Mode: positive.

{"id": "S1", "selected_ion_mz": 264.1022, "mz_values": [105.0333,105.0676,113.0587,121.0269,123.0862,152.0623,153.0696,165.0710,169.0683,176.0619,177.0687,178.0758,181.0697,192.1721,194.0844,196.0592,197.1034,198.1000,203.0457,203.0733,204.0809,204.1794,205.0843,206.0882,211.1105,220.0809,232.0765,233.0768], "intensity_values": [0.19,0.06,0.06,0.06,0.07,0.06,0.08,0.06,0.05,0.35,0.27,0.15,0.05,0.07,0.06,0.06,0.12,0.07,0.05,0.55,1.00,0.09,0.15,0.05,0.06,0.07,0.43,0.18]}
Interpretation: Neutral losses: CH4O to 232.0765, C2H4O2 to 204.0809. Ranked ion formulas (unconfirmed): C17H14NO2+ (49% of fragment height). Top candidate: [M+H]+ of C17H13NO2. If C17H14NO2+: fragments: 232.0765 C16H10NO+, 204.0809 C15H10N+, 165.0710 C13H9+, 153.0696 C12H9+, 105.0333 C7H5O+. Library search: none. Elutes at 5.3 min.

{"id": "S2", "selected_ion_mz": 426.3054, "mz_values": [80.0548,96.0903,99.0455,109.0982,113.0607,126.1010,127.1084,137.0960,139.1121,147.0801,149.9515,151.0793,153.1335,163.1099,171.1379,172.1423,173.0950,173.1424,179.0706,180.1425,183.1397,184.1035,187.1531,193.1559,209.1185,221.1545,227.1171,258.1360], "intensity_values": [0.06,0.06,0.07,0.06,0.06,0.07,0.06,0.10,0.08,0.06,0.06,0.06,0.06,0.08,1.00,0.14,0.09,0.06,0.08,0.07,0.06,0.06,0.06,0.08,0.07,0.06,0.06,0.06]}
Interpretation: Low-mass fragments fit 139.1121 C9H15O+, 113.0607 C6H9O2+. No formula scored well. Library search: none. Elutes at 4.9 min.

{"id": "S3", "selected_ion_mz": 630.4421, "mz_values": [127.1101,133.0855,143.0894,161.1338,199.1701,200.1747,209.1275,227.1259,228.1323,259.1677,307.1906,415.2257,439.2257], "intensity_values": [0.04,0.08,0.04,0.05,1.00,0.19,0.05,0.15,0.05,0.04,0.05,0.05,0.05], "ann": ["","C6H13O3+","","","C12H23O2+","","","","","C17H23O2+","C18H27O4+","",""]}
Interpretation: Best ion formula, uncertain: C30H64NO12+. Confidence 0.53. Elutes at 5.6 min.

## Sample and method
Species: Homo sapiens
Mass spectrometer: maXis
Preparation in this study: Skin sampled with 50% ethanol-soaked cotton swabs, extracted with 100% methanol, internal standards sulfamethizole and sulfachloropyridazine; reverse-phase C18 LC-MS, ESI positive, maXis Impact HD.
Extract: methanol 100%
Treatment: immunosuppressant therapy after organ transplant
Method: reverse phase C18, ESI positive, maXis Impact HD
Clinical group: transplant recipients, chronic illness
Material: face skin swab
Side: Right
Time: lab visit
Project: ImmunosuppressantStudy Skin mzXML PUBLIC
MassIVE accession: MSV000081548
